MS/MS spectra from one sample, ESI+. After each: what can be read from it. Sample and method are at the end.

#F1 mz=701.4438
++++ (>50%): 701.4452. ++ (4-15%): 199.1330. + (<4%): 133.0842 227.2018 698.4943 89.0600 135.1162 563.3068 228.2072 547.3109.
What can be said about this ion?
Ion formula C35H66NaO12+; adduct and structure open. Another ion of the same compound would help confirm this. Observed at 419 s.

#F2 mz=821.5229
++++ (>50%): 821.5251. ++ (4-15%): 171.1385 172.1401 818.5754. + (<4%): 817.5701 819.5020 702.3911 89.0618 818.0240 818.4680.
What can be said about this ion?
Tentative composition C40H78NaO15+. A better scan would help confirm this. Observed at 420 s.

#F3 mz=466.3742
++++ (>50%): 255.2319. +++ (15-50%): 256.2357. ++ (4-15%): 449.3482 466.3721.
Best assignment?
[M+NH4]+ of C24H48O7; a weak lead is CCCCCCCCCCCCCC(=O)OCCOCCOCCOCCOCCO or something close to it. Class: Fatty Acyls. Confidence 0.67. Observed at 417 s.
Peaks:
  255.2319 = C16H31O2+
  466.3721 = C24H52NO7+ (precursor)
Candidates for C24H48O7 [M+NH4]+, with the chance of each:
  CCCCCCCCCCCCCC(=O)OCCOCCOCCOCCOCCO, p=67%
  none of these, p=33%

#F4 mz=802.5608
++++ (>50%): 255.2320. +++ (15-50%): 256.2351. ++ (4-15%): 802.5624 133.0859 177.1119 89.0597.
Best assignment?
Fragments with one fitting formula: 89.0597 C4H9O2+. Observed at 409 s.

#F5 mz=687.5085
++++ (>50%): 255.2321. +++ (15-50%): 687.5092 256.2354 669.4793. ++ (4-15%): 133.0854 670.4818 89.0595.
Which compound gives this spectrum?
Tentative composition C35H73O12+. Class: Organooxygen compounds. What was isolated is the M+2 isotope of that ion. Confidence 0.73. Observed at 412 s.

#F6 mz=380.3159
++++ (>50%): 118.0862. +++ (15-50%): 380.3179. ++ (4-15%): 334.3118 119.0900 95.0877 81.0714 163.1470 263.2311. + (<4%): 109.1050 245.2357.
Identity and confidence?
A weak lead: FA 18:2 amide of valine, C23H41NO3, [M+H]+. A better scan would help confirm this. Confidence 0.54. Observed at 423 s.
Peaks:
  118.0862 = C5H12NO2+
  163.1470 = C12H19+
  380.3179 = C23H42NO3+ (precursor)

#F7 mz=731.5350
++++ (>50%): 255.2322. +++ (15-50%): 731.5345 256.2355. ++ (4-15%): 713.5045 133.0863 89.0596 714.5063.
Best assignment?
Tentative composition C37H77O13+. What was isolated is the M+2 isotope of that ion. Confidence 0.76. Observed at 411 s.

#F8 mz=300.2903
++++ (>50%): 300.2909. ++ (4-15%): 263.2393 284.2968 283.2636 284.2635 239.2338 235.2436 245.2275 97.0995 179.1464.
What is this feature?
Precursor loses NH3 to 283.2636. Observed at 404 s.

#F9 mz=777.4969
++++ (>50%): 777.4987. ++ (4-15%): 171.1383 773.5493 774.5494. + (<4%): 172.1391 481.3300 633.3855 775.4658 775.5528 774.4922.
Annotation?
Tentative composition C38H74NaO14+. A better scan would help confirm this. Observed at 420 s.

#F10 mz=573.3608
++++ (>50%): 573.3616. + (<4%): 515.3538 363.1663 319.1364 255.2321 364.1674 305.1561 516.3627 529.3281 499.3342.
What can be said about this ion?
Ion C28H54NaO10+, likely [M+Na]+ of C28H54O10; structure open. Observed at 415 s.

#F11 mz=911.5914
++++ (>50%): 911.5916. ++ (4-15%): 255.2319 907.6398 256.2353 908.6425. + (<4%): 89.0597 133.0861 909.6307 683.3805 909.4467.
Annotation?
Likely CCCCCCCCCCCCCC(=O)OCCOCCOCCOCCOCCOCCOCCOCCOCCOCCOCCOCCOCCOCCOCCO or a close isomer (C44H88O17, [M+Na]+). Confidence 0.74. Observed at 407 s.
Peaks:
  89.0597 = C4H9O2+
  255.2319 = C16H31O2+
  683.3805 = C30H60NaO15+
  911.5916 = C44H88NaO17+ (precursor)
Candidates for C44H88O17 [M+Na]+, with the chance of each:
  CCCCCCCCCCCCCC(=O)OCCOCCOCCOCCOCCOCCOCCOCCOCCOCCOCCOCCOCCOCCOCCO, p=74%
  none of these, p=26%

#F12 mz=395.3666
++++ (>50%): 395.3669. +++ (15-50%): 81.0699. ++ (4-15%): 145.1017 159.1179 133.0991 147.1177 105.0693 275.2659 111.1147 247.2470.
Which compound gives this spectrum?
Tentative composition C29H47+. A better scan would help confirm this. Observed at 428 s.

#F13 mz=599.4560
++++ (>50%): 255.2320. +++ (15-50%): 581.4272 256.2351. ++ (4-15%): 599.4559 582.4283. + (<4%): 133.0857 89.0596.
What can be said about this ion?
Tentative composition C31H65O10+. What was isolated is the M+2 isotope of that ion. Confidence 0.73. Observed at 414 s.

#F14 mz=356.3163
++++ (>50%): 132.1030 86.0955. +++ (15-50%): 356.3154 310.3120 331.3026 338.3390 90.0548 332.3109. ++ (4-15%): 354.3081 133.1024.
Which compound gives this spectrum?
Ion C21H42NO3+, likely [M+H]+ of C21H41NO3; structure open. Observed at 430 s.

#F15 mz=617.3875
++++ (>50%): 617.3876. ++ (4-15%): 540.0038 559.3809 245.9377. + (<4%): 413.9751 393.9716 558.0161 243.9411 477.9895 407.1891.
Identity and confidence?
Tentative composition C30H58NaO11+. A better scan would help confirm this. Observed at 413 s.

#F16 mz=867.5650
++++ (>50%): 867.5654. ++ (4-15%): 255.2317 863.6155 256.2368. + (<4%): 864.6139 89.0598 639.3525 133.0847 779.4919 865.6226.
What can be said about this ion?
Tentative composition C42H84NaO16+. Another ion of the same compound would help confirm this. Observed at 409 s.

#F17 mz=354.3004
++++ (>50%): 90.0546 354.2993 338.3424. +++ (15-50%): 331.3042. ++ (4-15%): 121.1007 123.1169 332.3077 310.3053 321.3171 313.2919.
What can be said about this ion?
A weak lead: FA 18:1 amide of alanine, C21H39NO3, [M+H]+. Confidence 0.56. Observed at 426 s.
Peaks:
  90.0546 = C3H8NO2+
  121.1007 = C9H13+
  123.1169 = C9H15+
  354.2993 = C21H40NO3+ (precursor)

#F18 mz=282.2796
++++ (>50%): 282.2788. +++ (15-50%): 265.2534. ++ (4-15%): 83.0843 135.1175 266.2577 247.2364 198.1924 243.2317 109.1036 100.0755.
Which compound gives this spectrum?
Tentative composition C18H36NO+. Observed at 432 s.

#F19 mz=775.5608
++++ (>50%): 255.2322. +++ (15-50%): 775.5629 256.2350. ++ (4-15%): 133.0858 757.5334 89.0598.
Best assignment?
Tentative composition C39H81O14+. What was isolated is the M+2 isotope of that ion. Confidence 0.69. Observed at 411 s.

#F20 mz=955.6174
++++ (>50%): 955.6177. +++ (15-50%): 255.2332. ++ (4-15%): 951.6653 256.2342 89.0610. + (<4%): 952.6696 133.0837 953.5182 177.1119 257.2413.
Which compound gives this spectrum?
Ion formula C46H92NaO18+; adduct and structure open. Another ion of the same compound would help confirm this. Observed at 407 s.

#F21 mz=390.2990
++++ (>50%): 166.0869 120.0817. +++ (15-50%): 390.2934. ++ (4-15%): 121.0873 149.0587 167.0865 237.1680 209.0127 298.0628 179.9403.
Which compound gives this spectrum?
Tentative composition C24H40NO3+. A better scan would help confirm this. Observed at 429 s.

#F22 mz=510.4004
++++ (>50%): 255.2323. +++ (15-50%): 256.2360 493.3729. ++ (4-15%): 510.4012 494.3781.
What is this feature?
Ion formula C26H56NO8+; adduct and structure open. Observed at 416 s.

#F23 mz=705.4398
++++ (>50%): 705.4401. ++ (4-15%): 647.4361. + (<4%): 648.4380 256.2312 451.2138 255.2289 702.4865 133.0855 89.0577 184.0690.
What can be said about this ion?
Ion C34H66NaO13+, likely [M+Na]+ of C34H66O13; structure open. Observed at 411 s.

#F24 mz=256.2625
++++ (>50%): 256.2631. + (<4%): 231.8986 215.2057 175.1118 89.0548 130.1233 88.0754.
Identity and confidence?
Tentative composition C16H34NO+. A better scan would help confirm this. Observed at 422 s.

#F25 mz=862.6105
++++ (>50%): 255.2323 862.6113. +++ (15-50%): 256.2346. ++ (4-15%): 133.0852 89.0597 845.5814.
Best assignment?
Ion formula C42H88NO16+; adduct and structure open. Observed at 407 s.

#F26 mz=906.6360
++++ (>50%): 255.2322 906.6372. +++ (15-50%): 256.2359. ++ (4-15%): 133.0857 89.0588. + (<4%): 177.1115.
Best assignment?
Likely CCCCCCCCCCCCCC(=O)OCCOCCOCCOCCOCCOCCOCCOCCOCCOCCOCCOCCOCCOCCOCCO or a close isomer (C44H88O17, [M+NH4]+). Class: Fatty Acyls. Confidence 0.78. Observed at 407 s.
Peaks:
  89.0588 = C4H9O2+
  255.2322 = C16H31O2+
  906.6372 = C44H92NO17+ (precursor)
Candidates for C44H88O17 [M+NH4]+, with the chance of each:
  CCCCCCCCCCCCCC(=O)OCCOCCOCCOCCOCCOCCOCCOCCOCCOCCOCCOCCOCCOCCOCCO, p=78%
  none of these, p=22%

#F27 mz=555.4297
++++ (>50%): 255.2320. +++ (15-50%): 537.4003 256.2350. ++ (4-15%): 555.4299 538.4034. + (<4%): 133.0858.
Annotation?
Tentative formulas, best first: C30H59N4O3S+ (55% of fragment height). Observed at 415 s.

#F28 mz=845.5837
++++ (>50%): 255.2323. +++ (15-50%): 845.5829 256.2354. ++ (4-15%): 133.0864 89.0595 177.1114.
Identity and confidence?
Tentative composition C42H85O16+. Another ion of the same compound would help confirm this. Observed at 408 s.

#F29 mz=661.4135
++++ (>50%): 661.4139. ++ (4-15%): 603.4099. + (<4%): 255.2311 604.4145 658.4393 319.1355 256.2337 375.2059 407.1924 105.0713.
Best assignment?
Ion C32H62NaO12+, likely [M+Na]+ of C32H62O12; structure open. Class: Carboxylic acids and derivatives. A better scan would help confirm this. Confidence 0.93. Observed at 413 s.
Peaks:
  255.2311 = C16H31O2+
  319.1355 = C12H24NaO8+
  603.4099 = C32H59O10+ loss of H3NaO2
  661.4139 = C32H62NaO12+ (precursor)
Candidates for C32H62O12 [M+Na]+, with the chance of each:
  CCCCCCCCCCCCCC(=O)OCCOCCOCCOCCOCCOCCOCCOCCOCC(=O)O (in silico), p=21%
  none of these, p=79%

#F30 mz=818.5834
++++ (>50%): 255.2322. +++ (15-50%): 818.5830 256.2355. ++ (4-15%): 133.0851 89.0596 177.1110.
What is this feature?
Likely CCCCCCCCCCCCCC(=O)OCCOCCOCCOCCOCCOCCOCCOCCOCCOCCOCCOCCOCCO or a close isomer (C40H80O15, [M+NH4]+). Confidence 0.78. Observed at 408 s.
Peaks:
  89.0596 = C4H9O2+
  255.2322 = C16H31O2+
  818.5830 = C40H84NO15+ (precursor)
Candidates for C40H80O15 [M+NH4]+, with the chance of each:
  CCCCCCCCCCCCCC(=O)OCCOCCOCCOCCOCCOCCOCCOCCOCCOCCOCCOCCOCCO, p=78%
  none of these, p=22%

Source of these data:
Sample origin: Homo sapiens
Acquired on: maXis
Study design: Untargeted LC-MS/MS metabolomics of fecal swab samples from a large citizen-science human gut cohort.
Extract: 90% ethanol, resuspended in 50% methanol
Clinical group: unhealthy (not otherwise specified)
Material: feces
Data set: AmericanGut3K dataset
